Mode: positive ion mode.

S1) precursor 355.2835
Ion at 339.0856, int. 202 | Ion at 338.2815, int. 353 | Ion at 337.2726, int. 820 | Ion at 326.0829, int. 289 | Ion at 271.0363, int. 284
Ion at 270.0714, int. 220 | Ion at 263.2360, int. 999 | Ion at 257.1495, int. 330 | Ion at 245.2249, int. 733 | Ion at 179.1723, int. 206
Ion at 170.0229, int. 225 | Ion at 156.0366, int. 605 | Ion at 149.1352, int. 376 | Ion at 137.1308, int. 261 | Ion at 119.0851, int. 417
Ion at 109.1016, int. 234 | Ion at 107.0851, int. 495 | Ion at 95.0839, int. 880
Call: Likely the lipid MG 18:2 (C21H38O4, [M+H]+). Much of the strong signal is not assigned to this ion. RT = 397 s

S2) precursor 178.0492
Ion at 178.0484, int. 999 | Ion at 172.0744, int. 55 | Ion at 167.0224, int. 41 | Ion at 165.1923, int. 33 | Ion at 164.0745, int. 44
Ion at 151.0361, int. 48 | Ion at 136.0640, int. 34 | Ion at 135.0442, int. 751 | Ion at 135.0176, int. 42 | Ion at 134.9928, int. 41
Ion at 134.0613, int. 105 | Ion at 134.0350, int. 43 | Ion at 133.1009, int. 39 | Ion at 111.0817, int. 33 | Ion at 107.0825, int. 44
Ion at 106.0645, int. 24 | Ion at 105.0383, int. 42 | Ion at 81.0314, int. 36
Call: Tentative composition C9H8NO3+. Estimated probability 0.81. RT = 398 s.
Peaks: 178.0484 C9H8NO3+ (precursor); 135.0442 C8H7O2+

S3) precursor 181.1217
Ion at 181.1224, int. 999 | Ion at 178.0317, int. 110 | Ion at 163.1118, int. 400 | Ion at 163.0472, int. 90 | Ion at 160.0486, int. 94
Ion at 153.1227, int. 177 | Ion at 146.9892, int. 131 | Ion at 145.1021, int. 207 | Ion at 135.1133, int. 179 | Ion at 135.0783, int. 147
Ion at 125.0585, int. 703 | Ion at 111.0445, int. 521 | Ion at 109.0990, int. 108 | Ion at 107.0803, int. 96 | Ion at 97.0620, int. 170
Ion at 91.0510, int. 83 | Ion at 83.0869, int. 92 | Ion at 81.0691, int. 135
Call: Composition C11H17O2+; not identified further. A better scan would help confirm this. RT = 400 s

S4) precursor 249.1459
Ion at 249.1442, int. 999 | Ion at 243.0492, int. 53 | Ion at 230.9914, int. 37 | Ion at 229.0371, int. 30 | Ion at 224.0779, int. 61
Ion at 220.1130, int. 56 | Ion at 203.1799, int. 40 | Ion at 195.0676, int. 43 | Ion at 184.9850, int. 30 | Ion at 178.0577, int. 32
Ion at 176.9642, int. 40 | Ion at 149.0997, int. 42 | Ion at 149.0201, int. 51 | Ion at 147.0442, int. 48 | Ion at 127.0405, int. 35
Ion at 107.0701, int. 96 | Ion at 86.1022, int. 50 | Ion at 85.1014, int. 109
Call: Composition C13H22NaO3+; not identified further. This ion alone may not settle the call. RT = 400 s

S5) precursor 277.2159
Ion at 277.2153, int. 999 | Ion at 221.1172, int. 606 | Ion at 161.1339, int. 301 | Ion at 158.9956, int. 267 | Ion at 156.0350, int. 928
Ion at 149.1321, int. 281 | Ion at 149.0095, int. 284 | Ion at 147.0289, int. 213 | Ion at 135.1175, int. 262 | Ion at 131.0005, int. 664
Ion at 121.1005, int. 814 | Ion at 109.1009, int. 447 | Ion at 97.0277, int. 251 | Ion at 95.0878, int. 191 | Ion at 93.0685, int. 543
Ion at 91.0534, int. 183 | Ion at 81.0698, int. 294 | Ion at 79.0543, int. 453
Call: Composition C18H29O2+; not identified further. RT = 406 s

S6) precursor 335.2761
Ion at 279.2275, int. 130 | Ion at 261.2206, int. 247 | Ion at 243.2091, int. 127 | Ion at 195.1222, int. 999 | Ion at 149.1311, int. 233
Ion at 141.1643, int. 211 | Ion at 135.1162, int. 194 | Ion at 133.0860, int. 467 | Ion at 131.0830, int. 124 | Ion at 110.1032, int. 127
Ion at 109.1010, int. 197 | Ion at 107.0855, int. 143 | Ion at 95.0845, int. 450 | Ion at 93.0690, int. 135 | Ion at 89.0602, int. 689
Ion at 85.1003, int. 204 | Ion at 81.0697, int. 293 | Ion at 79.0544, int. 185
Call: Likely formula C18H38O5 ([M+H]+, ion C18H39O5+). A better scan would help confirm this. Estimated probability 0.90. RT = 407 s.
Peaks: 195.1222 C8H19O5+; 149.1311 C11H17+; 135.1162 C10H15+; 109.1010 C8H13+; 107.0855 C8H11+; 95.0845 C7H11+; 93.0690 C7H9+; 85.1003 C6H13+; 81.0697 C6H9+; 79.0544 C6H7+
Ranked candidates for C18H38O5 [M+H]+: 2-[2-[2-(2-decoxyethoxy)ethoxy]ethoxy]ethanol, CCCCCCCCCCOCCOCCOCCOCCO (49%); 2-[2-[2-[2-(3-methylnonoxy)ethoxy]ethoxy]ethoxy]ethanol, CCCCCCC(C)CCOCCOCCOCCOCCO (5%); 2-[2-[2-[2-(2-methylnonoxy)ethoxy]ethoxy]ethoxy]ethanol, CCCCCCCC(C)COCCOCCOCCOCCO (3%); other (43%)

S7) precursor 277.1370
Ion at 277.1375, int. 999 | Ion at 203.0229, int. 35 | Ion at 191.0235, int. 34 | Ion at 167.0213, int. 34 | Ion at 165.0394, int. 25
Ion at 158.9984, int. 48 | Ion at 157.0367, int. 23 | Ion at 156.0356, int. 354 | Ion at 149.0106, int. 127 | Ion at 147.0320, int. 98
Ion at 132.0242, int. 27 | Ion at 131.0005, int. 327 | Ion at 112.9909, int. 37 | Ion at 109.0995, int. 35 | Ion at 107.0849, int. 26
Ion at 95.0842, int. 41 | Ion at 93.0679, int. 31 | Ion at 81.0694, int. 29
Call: Low-mass fragments fit 107.0849 C8H11+, 81.0694 C6H9+. Formula: undetermined. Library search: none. RT = 408 s

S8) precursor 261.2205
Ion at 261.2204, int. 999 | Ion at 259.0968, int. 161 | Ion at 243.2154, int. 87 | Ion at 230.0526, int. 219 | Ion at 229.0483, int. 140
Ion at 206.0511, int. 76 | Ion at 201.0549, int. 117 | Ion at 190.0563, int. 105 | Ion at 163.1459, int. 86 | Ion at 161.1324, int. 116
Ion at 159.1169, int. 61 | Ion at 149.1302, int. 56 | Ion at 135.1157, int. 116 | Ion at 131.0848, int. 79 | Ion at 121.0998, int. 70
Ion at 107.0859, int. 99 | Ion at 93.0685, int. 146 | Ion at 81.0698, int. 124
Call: Composition C18H29O+; not identified further. A better scan would help confirm this. RT = 409 s

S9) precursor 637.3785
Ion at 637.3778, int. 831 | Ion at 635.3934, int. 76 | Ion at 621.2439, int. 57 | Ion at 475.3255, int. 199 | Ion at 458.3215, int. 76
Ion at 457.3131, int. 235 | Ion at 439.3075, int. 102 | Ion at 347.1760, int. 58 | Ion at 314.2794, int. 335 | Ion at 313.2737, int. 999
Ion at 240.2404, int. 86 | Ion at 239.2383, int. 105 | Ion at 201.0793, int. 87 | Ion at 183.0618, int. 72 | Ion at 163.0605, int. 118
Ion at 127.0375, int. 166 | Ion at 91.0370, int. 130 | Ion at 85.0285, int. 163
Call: Tentative composition C31H57O13+. RT = 412 s.
Peaks: 637.3778 C31H57O13+ (precursor); 475.3255 C25H47O8+; 457.3131 C25H45O7+; 347.1760 C27H23+; 313.2737 C19H37O3+; 127.0375 C6H7O3+; 85.0285 C4H5O2+

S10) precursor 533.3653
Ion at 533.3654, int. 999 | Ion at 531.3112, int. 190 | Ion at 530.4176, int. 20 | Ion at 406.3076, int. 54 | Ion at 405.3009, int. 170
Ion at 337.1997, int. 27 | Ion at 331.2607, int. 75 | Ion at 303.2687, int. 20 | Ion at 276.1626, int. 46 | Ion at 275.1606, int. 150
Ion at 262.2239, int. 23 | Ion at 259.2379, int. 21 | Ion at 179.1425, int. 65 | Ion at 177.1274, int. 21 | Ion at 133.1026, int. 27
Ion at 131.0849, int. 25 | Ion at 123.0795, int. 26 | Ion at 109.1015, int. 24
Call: Tentative composition C26H54NaO9+. This ion alone may not settle the call. RT = 419 s

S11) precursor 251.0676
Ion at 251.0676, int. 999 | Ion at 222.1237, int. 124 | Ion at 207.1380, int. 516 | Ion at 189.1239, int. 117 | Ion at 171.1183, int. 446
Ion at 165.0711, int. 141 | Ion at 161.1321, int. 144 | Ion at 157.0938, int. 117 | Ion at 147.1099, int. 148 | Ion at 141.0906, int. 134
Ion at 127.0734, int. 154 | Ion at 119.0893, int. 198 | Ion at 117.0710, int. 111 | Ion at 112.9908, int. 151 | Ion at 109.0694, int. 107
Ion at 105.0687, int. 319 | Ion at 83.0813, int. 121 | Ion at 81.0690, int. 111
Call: Low-mass fragments fit 141.0906 C8H13O2+, 105.0687 C8H9+, 81.0690 C6H9+. Formula: undetermined. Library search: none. RT = 420 s

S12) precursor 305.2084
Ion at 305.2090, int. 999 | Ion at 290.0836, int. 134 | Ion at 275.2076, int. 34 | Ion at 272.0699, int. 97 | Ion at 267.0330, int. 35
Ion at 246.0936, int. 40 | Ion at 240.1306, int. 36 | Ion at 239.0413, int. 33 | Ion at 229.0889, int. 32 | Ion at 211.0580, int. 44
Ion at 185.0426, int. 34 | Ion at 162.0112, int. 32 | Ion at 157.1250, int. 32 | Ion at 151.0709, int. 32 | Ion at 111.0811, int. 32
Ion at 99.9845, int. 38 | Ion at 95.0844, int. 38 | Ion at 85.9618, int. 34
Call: Tentative composition C19H29O3+. The call may need more than this one scan. RT = 424 s

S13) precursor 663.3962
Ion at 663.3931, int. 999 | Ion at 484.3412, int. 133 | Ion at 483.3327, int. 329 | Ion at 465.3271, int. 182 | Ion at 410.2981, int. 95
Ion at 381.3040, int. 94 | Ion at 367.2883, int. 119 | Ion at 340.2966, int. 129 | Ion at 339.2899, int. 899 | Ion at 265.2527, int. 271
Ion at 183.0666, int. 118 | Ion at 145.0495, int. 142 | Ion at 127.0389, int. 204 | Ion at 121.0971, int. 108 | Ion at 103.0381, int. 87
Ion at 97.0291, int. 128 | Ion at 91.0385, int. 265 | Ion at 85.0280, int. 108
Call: Tentative composition C33H59O13+. A better scan would help confirm this. Estimated probability 0.70. RT = 426 s.
Peaks: 663.3931 C33H59O13+ (precursor); 410.2981 C24H42O5+•; 339.2899 C21H39O3+; 265.2527 C18H33O+; 145.0495 C6H9O4+; 127.0389 C6H7O3+; 103.0381 C4H7O3+; 91.0385 C3H7O3+; 85.0280 C4H5O2+

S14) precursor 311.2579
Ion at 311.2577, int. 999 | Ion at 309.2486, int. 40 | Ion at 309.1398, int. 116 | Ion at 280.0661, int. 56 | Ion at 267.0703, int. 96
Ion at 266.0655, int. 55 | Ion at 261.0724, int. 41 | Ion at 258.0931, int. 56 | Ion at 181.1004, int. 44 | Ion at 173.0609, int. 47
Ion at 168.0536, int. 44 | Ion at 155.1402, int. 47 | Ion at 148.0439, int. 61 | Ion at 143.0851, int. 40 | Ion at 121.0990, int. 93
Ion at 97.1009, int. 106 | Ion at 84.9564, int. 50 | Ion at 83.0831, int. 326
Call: Tentative composition C19H35O3+. RT = 427 s

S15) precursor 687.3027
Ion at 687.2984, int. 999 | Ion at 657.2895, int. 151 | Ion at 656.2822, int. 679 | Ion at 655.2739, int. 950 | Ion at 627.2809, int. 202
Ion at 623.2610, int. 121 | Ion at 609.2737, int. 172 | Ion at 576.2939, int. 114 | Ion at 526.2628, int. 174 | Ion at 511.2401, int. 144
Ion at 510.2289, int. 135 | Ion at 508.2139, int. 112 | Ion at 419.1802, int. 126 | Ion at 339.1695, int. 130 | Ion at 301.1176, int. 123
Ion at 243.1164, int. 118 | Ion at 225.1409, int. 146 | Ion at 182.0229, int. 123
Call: Neutral losses: CH2O to 657.2895, CH4O to 655.2739, C2H4O2 to 627.2809. Formula: undetermined. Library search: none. RT = 432 s

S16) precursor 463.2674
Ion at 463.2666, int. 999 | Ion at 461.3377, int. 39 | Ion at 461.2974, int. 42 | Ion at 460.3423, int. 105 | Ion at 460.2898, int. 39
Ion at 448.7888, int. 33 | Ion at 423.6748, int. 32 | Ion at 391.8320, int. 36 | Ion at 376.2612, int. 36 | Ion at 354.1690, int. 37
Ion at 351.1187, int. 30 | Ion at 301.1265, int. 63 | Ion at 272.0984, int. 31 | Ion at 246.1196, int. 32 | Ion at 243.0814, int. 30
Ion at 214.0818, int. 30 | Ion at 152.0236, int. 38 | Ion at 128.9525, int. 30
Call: Tentative composition C24H40NaO7+. A better scan would help confirm this. RT = 432 s

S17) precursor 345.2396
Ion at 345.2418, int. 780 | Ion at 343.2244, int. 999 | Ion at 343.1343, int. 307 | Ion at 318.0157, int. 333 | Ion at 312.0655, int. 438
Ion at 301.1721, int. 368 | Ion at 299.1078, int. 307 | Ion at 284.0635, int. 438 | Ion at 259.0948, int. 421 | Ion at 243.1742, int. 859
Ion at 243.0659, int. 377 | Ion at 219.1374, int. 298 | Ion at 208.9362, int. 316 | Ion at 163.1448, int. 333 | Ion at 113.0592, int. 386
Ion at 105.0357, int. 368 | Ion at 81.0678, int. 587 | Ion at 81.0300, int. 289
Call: Tentative composition C20H34NaO3+. A better scan would help confirm this. RT = 433 s

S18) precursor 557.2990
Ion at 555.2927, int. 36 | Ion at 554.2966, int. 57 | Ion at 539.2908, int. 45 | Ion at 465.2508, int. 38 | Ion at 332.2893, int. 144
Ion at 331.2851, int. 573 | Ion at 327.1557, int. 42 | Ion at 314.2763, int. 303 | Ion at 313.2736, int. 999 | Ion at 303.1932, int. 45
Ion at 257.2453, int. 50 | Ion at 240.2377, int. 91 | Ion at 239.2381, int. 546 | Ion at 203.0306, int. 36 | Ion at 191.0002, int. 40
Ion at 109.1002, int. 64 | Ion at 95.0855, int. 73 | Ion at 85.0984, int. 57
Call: Tentative composition C25H49O11S+. A better scan would help confirm this. RT = 436 s

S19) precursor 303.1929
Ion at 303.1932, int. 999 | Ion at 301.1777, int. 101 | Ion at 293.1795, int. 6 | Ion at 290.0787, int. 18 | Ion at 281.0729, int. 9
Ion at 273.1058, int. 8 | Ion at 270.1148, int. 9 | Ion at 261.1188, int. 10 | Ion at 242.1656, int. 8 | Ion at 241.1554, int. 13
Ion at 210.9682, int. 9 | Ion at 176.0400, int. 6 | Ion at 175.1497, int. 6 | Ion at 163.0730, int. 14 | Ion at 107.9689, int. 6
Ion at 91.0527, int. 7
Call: Tentative composition C17H28NaO3+. A better scan would help confirm this. RT = 438 s

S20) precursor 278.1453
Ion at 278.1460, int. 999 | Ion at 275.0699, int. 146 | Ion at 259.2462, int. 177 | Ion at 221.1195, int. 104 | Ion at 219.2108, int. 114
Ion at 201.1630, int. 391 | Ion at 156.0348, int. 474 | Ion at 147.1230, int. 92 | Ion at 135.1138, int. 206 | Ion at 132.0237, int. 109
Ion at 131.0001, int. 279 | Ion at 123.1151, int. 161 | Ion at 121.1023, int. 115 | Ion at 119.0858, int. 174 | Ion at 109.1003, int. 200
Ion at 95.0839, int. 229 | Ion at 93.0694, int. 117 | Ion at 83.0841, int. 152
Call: Low-mass fragments fit 147.1230 C5H15N4O+, 109.1003 C8H13+, 93.0694 C7H9+, 83.0841 C6H11+. Formula: undetermined. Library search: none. RT = 439 s

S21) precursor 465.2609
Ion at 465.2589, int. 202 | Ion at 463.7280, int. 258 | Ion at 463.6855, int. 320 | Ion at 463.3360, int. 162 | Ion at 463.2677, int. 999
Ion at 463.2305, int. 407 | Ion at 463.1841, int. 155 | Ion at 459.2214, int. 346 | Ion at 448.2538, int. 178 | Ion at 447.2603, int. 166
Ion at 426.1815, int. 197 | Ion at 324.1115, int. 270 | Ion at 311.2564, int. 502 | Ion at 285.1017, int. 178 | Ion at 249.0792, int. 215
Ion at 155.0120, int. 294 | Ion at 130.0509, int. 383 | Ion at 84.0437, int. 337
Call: Tentative composition C22H42O8P+. A better scan would help confirm this. Much of the strong signal is not assigned to this ion. RT = 439 s

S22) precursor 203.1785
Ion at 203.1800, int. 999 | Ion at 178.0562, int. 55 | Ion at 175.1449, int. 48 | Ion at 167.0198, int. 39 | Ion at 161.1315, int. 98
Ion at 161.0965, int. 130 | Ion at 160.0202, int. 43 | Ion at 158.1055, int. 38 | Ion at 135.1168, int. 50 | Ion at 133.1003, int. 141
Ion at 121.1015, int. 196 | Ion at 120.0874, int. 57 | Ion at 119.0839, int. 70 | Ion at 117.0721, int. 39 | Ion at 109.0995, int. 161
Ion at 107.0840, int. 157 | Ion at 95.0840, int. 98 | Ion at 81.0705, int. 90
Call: Neutral losses: C3H6 to 161.1315, C5H8 to 135.1168. Low-mass fragments fit 161.1315 C12H17+, 135.1168 C10H15+, 133.1003 C10H13+, 121.1015 C9H13+, 81.0705 C6H9+. Formula: undetermined. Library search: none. RT = 441 s

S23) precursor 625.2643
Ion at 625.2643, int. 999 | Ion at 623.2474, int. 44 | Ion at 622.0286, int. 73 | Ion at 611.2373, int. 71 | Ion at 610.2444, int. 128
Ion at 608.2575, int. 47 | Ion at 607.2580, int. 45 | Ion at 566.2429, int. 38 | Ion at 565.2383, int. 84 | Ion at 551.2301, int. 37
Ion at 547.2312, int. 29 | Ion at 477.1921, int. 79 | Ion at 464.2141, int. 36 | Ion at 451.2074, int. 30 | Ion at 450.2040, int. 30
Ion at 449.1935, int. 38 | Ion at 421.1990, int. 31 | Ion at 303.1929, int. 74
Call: Tentative composition C35H37N4O7+. Estimated probability 0.80. RT = 443 s.
Peaks: 625.2643 C35H37N4O7+ (precursor); 608.2575 C35H36N4O6+•; 565.2383 C33H33N4O5+; 551.2301 C34H33NO6+•; 547.2312 C33H31N4O4+; 464.2141 C26H30N3O5+; 451.2074 C27H31O6+; 450.2040 C30H28NO3+; 303.1929 C19H27O3+

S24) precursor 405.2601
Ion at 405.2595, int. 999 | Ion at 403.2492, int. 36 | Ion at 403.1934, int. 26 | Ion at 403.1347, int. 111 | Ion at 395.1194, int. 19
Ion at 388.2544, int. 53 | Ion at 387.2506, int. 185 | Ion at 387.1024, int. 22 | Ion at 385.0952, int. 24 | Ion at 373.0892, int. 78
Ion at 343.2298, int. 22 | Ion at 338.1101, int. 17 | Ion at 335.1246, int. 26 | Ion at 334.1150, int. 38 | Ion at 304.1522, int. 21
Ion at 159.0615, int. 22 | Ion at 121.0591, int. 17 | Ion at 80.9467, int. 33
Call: [M+Na]+ of C22H38O5; a weak lead is misoprostol, CCCCC(C)(O)CC=CC1C(O)CC(=O)C1CCCCCCC(=O)OC or something close to it. RT = 444 s

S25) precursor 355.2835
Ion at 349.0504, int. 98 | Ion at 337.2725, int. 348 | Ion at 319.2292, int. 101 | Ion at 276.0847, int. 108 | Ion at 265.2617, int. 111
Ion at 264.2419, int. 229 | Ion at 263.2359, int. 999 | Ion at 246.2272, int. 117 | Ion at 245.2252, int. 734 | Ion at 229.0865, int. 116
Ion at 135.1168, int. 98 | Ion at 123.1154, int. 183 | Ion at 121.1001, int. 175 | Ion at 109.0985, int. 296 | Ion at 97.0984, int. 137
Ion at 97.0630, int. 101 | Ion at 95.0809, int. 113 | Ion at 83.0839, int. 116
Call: Likely the lipid MG 18:2 (C21H38O4, [M+H]+). Estimated probability 0.75. RT = 445 s.
Peaks: 337.2725 C21H37O3+; 263.2359 C18H31O+; 245.2252 C18H29+; 135.1168 C10H15+; 123.1154 C9H15+; 121.1001 C9H13+

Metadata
Species: Citrus sinensis
Mass spectrometer: maXis 4G
Preparation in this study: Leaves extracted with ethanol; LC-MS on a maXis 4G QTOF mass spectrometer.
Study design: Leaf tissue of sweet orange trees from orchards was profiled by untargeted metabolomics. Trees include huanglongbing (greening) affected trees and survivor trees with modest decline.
Method: maXis 4G LC-MS
Extract: ethanol
Material: leaf
Dataset: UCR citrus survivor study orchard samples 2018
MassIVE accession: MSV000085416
